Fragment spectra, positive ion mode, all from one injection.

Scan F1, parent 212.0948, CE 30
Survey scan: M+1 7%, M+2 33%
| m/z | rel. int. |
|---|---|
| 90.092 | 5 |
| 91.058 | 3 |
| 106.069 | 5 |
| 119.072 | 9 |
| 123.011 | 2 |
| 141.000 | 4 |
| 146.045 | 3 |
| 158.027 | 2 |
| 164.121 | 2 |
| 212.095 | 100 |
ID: Composition C7H18NO4S+; not identified further. A better scan would help confirm this. Elutes at 541 s.

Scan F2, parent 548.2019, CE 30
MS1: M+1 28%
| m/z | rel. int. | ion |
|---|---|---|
| 72.081 | 22 | C4H10N+ |
| 129.102 | 31 | C6H13N2O+ |
| 130.050 | 26 | C5H8NO3+ |
| 146.027 | 90 | C5H8NO2S+ |
| 147.076 | 45 | C5H11N2O3+ |
| 240.097 | 21 | C10H14N3O4+ |
| 241.082 | 50 | C10H13N2O5+ |
| 245.095 | 100 |  |
| 258.108 | 71 | C10H16N3O5+ |
| 273.090 | 43 | C11H17N2O4S+ |
ID: Ion C21H34N5O10S+, likely [M+H]+ of C21H33N5O10S; structure open. A better scan would help confirm this. Confidence 0.72. Elutes at 541 s.

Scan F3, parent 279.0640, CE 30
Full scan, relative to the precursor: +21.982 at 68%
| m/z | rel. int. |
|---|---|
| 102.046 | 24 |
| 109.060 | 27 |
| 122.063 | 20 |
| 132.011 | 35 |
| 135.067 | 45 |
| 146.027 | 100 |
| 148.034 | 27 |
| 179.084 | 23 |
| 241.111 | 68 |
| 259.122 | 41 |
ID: Composition C9H15N2O6S+; not identified further. A better scan would help confirm this. Elutes at 542 s.

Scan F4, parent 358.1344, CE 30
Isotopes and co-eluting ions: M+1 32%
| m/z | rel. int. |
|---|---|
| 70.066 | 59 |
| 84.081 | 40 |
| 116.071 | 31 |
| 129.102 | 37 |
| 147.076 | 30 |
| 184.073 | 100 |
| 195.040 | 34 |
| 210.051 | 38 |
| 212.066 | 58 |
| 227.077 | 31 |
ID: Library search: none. No formula scored well. Low-mass fragments fit 147.076 C5H11N2O3+, 116.071 C5H10NO2+, 84.081 C5H10N+, 70.066 C4H8N+. Elutes at 543 s.

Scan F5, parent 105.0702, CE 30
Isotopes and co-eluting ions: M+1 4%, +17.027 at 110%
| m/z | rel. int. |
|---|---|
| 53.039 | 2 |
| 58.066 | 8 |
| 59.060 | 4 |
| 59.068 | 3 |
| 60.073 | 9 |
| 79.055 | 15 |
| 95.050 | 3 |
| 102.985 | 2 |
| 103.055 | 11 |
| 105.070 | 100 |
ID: Best ion formula, uncertain: C8H9+. Elutes at 543 s.

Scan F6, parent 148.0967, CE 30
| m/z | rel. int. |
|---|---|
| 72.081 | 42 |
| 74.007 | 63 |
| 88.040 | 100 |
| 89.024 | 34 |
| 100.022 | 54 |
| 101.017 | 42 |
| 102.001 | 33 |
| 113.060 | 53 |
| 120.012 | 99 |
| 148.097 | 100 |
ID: Composition C6H14NO3+; not identified further. The spectrum may be mixed. Elutes at 544 s.

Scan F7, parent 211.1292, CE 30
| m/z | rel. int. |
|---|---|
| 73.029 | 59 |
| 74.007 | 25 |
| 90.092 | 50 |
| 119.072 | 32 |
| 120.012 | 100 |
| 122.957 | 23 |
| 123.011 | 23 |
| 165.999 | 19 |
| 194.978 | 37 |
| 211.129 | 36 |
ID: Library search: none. No formula scored well. Low-mass fragments fit 90.092 C4H12NO+. Elutes at 545 s.

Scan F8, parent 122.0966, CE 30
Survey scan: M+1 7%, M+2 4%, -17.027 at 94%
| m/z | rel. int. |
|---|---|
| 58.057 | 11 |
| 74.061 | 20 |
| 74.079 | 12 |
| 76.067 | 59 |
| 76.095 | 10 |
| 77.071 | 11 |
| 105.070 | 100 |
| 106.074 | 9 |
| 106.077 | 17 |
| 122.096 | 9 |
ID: Composition C8H12N+; not identified further. Elutes at 547 s.

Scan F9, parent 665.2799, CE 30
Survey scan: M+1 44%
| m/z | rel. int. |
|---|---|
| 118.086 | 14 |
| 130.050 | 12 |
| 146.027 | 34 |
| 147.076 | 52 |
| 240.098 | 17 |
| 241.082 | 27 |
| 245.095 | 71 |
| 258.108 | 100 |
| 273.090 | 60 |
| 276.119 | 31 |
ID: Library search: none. No formula scored well. Low-mass fragments fit 147.076 C5H11N2O3+, 130.050 C5H8NO3+, 118.086 C5H12NO2+. Elutes at 547 s.

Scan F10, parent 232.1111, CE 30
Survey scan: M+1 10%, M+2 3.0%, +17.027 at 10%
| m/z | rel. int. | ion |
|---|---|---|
| 70.066 | 18 | C4H8N+ loss of C5H10N2O2S |
| 72.081 | 100 | C4H10N+ loss of C5H8N2O2S |
| 84.081 | 89 | C5H10N+ loss of C4H8N2O2S |
| 100.076 | 11 | C5H10NO+ loss of C4H8N2OS |
| 101.108 | 16 | C5H13N2+ loss of C4H5NO2S |
| 102.083 | 11 |  |
| 128.071 | 8 | C6H10NO2+ loss of C3H8N2S |
| 144.065 | 8 |  |
| 215.085 | 56 | C9H15N2O2S+ loss of NH3 |
| 232.111 | 19 | precursor |
ID: Ion C9H18N3O2S+, likely [M+H]+ of C9H17N3O2S; structure open. Confidence 0.76. Elutes at 548 s.

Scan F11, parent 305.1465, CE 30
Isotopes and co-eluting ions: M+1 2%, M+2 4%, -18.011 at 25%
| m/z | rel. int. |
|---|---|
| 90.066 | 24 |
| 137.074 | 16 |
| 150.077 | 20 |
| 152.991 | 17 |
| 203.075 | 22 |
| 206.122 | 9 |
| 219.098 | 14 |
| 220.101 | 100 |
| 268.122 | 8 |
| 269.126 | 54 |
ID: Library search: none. No formula scored well. Mass differences fit 2 H2O to 269.126. Elutes at 548 s.

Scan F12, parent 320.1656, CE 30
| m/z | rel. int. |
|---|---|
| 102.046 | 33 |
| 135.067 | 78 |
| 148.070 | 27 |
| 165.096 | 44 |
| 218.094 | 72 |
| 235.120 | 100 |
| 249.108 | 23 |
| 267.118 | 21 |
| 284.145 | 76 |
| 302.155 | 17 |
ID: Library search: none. No formula scored well. Mass differences fit H2O to 302.155, 2 H2O to 284.145. Elutes at 549 s.

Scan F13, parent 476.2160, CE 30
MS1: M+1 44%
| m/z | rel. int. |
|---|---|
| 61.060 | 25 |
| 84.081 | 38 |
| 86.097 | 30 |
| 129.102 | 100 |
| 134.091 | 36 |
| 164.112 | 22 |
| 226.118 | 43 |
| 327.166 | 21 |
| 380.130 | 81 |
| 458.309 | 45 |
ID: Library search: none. No formula scored well. Low-mass fragments fit 86.097 C5H12N+, 84.081 C5H10N+. Elutes at 550 s.

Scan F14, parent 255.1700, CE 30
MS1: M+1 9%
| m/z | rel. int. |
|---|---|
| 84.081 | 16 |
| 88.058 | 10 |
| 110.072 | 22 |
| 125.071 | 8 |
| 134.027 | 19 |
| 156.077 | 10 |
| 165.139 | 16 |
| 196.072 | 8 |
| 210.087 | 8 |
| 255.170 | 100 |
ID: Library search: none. No formula scored well. Low-mass fragments fit 165.139 C10H17N2+, 84.081 C5H10N+. Elutes at 551 s.

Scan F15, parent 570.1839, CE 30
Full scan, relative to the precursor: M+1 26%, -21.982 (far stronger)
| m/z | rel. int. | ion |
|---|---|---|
| 364.147 | 8 |  |
| 380.124 | 14 |  |
| 397.169 | 46 |  |
| 398.135 | 37 |  |
| 481.172 | 14 | C19H30N4NaO7S+ loss of C2H3NO3 |
| 492.206 | 13 | C20H31N5NaO8+ loss of CH2O2S |
| 509.167 | 9 | C20H30N4NaO8S+ loss of CH3NO2 |
| 526.194 | 100 | C20H33N5NaO8S+ loss of CO2 |
| 527.197 | 27 |  |
| 570.184 | 10 | precursor |
ID: Ion C21H33N5NaO10S+, likely [M+Na]+ of C21H33N5O10S; structure open. This ion alone may not settle the call. Confidence 0.72. Elutes at 551 s.

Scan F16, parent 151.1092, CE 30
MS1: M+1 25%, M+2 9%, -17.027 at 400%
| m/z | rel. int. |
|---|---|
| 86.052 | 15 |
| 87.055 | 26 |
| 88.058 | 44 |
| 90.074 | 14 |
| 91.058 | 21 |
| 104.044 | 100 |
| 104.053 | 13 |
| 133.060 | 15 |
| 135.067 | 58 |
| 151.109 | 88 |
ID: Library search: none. No formula scored well. Elutes at 555 s.

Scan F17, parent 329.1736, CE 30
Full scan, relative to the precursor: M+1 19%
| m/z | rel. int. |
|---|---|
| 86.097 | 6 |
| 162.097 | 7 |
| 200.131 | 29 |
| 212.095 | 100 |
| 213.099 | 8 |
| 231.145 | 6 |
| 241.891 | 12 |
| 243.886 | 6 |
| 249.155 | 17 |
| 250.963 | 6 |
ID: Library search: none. No formula scored well. Mass differences fit C5H7NO3 to 200.131. Low-mass fragments fit 86.097 C5H12N+. Elutes at 555 s.

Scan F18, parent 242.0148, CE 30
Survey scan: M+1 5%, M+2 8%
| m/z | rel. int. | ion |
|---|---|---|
| 74.007 | 22 | C2H4NS+ loss of C4H8O5S |
| 78.968 | 41 | CH3S2+ loss of C5H9NO5 |
| 90.968 | 17 | C2H3S2+ loss of C4H9NO5 |
| 120.012 | 94 | C3H6NO2S+ loss of C3H6O3S |
| 124.973 | 25 | C2H5O2S2+ loss of C4H7NO3 |
| 134.957 | 22 | C3H3O2S2+ loss of C3H9NO3 |
| 151.983 | 22 | C3H6NO2S2+ loss of C3H6O3 |
| 152.967 | 100 | C3H5O3S2+ loss of C3H7NO2 |
| 224.988 | 21 | C6H9O5S2+ loss of NH3 |
| 242.015 | 15 | precursor |
ID: Tentatively 3-Mercaptolactate-cysteine disulfide, NC(CSSCC(O)C(=O)O)C(=O)O or a related isomer (C6H11NO5S2, [M+H]+). Class: Carboxylic acids and derivatives. Confidence 0.50. Elutes at 557 s.
Structure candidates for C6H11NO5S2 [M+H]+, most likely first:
3-Mercaptolactate-cysteine disulfide, NC(CSSCC(O)C(=O)O)C(=O)O 0.32
other 0.68

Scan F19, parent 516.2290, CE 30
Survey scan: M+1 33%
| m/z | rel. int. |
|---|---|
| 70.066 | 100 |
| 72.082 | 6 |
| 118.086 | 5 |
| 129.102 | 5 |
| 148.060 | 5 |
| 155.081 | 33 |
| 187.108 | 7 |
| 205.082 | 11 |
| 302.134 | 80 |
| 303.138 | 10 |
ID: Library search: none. No formula scored well. Low-mass fragments fit 118.086 C5H12NO2+, 72.082 C4H10N+, 70.066 C4H8N+. Elutes at 557 s.

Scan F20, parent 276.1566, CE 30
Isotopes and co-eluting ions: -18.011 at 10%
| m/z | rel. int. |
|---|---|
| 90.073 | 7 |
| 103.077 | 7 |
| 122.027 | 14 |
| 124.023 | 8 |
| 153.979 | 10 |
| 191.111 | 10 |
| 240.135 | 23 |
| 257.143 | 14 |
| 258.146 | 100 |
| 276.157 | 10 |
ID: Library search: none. Candidate ion formulas, none certain: C14H23NNaO3+ 0.15; C11H22N3O5+ 0.10. Mass differences fit H2O to 258.146, 2 H2O to 240.135. Elutes at 557 s.

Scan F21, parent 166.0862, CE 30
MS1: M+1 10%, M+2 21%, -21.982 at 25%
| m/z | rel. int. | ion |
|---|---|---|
| 70.066 | 5 | C4H8N+ loss of C5H4O2 |
| 74.007 | 5 |  |
| 74.024 | 7 | C2H4NO2+ loss of C7H8 |
| 102.029 | 4 |  |
| 119.072 | 5 |  |
| 120.081 | 100 | C8H10N+ phenylalanine immonium |
| 121.084 | 9 |  |
| 123.044 | 6 | C7H7O2+ loss of C2H5N |
| 166.086 | 10 | precursor |
ID: Likely Phenylalanine, NC(Cc1ccccc1)C(=O)O (C9H11NO2, [M+H]+). Class: Carboxylic acids and derivatives. Confidence 0.88. Elutes at 559 s.
Structure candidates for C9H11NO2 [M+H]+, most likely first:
Phenylalanine, NC(Cc1ccccc1)C(=O)O 0.88
other 0.12

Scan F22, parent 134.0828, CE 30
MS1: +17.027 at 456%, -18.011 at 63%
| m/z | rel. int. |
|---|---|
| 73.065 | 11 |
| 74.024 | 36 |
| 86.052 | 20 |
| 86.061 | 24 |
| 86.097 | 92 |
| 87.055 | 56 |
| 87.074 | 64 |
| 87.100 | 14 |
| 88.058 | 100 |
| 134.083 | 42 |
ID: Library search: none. No formula scored well. Low-mass fragments fit 86.097 C5H12N+, 86.061 C4H8NO+, 74.024 C2H4NO2+, 73.065 C4H9O+. Elutes at 559 s.

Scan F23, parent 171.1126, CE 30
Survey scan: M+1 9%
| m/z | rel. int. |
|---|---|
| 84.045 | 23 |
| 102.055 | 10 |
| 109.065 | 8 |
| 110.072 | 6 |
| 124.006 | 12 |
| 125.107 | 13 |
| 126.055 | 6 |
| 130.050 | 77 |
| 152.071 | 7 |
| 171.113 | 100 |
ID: Composition C8H15N2O2+; not identified further. Elutes at 560 s.

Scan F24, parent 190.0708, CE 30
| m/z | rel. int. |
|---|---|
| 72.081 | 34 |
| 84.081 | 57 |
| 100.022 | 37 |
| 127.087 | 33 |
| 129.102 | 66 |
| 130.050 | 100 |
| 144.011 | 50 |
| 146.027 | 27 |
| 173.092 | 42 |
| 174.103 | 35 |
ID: Composition C7H12NO5+; not identified further. This ion alone may not settle the call. Much of the strong signal is not assigned to this ion. The spectrum may be mixed. Elutes at 561 s.

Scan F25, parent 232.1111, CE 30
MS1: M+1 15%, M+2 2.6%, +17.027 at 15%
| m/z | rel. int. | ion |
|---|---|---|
| 70.066 | 22 | C4H8N+ loss of C5H10N2O2S |
| 72.081 | 100 | C4H10N+ loss of C5H8N2O2S |
| 84.081 | 94 | C5H10N+ loss of C4H8N2O2S |
| 101.108 | 16 | C5H13N2+ loss of C4H5NO2S |
| 114.055 | 9 | C5H8NO2+ loss of C4H10N2S |
| 116.071 | 7 | C5H10NO2+ loss of C4H8N2S |
| 132.011 | 8 | C4H6NO2S+ loss of C5H12N2 |
| 215.085 | 57 | C9H15N2O2S+ loss of NH3 |
| 230.113 | 7 |  |
| 232.111 | 17 | precursor |
ID: Ion C9H18N3O2S+, likely [M+H]+ of C9H17N3O2S; structure open. Confidence 0.77. Elutes at 561 s.

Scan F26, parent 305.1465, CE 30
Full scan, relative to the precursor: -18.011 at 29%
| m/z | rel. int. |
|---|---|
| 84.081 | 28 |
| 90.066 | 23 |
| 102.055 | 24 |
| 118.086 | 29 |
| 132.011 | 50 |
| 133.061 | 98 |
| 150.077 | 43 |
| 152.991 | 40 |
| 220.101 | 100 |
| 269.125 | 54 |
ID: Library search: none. No formula scored well. Mass differences fit 2 H2O to 269.125. Low-mass fragments fit 118.086 C5H12NO2+, 102.055 C4H8NO2+, 84.081 C5H10N+. Elutes at 561 s.

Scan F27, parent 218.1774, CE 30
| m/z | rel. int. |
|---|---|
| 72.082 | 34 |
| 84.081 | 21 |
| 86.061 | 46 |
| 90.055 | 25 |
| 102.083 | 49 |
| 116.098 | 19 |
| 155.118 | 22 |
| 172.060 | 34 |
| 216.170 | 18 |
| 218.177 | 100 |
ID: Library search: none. No formula scored well. Low-mass fragments fit 90.055 C3H8NO2+, 86.061 C4H8NO+, 84.081 C5H10N+, 72.082 C4H10N+. Elutes at 561 s.

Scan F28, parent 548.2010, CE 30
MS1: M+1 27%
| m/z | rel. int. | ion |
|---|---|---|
| 72.081 | 21 | C4H10N+ |
| 84.045 | 18 | C4H6NO+ |
| 130.050 | 29 | C5H8NO3+ |
| 146.027 | 91 | C5H8NO2S+ |
| 147.076 | 46 | C5H11N2O3+ |
| 240.098 | 20 | C10H14N3O4+ |
| 241.082 | 52 | C10H13N2O5+ |
| 245.095 | 100 |  |
| 258.108 | 65 | C10H16N3O5+ |
| 273.090 | 39 | C11H17N2O4S+ |
ID: Best ion formula, uncertain: C21H34N5O10S+. Confidence 0.78. Elutes at 564 s.

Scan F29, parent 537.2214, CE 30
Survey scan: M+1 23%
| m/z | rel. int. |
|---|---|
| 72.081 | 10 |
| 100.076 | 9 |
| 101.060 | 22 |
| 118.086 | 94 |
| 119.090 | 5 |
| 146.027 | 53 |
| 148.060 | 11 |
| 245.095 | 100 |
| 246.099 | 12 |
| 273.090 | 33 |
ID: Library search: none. No formula scored well. Low-mass fragments fit 118.086 C5H12NO2+, 101.060 C5H9O2+, 100.076 C5H10NO+, 72.081 C4H10N+. Elutes at 564 s.

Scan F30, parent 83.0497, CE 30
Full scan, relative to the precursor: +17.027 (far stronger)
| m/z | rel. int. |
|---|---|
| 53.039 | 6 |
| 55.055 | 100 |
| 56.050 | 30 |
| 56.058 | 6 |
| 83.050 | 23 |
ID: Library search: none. No formula scored well. Mass differences fit CO to 55.055. Low-mass fragments fit 55.055 C4H7+, 53.039 C4H5+. Elutes at 564 s.

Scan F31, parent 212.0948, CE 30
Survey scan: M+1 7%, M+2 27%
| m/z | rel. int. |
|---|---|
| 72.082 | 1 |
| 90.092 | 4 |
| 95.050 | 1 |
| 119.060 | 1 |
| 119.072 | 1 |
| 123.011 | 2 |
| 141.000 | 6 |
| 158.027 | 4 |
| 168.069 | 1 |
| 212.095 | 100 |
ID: Best ion formula, uncertain: C7H18NO4S+. Elutes at 565 s.

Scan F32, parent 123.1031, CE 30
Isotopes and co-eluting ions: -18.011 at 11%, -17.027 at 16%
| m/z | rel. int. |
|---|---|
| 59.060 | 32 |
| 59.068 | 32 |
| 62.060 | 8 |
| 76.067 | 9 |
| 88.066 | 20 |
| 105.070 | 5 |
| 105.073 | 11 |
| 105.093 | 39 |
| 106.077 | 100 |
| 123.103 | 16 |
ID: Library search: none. No formula scored well. Mass differences fit NH3 to 106.077, H2O to 105.093, H2O + NH3 to 88.066. Elutes at 567 s.

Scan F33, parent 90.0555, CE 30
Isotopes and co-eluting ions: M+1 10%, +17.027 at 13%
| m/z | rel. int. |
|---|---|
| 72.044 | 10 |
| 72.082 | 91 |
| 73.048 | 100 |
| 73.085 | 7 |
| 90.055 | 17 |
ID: Composition C3H8NO2+; not identified further. Much of the strong signal is not assigned to this ion. Elutes at 567 s.

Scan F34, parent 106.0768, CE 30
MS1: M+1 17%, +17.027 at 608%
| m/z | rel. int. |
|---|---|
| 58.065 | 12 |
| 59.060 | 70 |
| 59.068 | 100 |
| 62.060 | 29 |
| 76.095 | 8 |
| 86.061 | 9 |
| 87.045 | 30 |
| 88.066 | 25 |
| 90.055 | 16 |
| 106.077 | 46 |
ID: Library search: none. No formula scored well. Mass differences fit H2O to 88.066. Elutes at 567 s.

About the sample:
Organism: Mus musculus gut microbiota
Mass spectrometer: Thermo Q Exactive Orbitrap
Study design: Fecal microbiota from mice were cultured anaerobically with 13C-labelled inulin or 13C-cellulose to trace fiber-derived metabolites. The design pairs each mouse sample across the two fibers, and the culture medium was analysed by stable isotope-resolved metabolomics.
Dose: 4 g/L
Time: 24 h
Method: HILIC positive mode
Treatment: 13C-inulin
Material: culture medium of fecal microbiota
Title: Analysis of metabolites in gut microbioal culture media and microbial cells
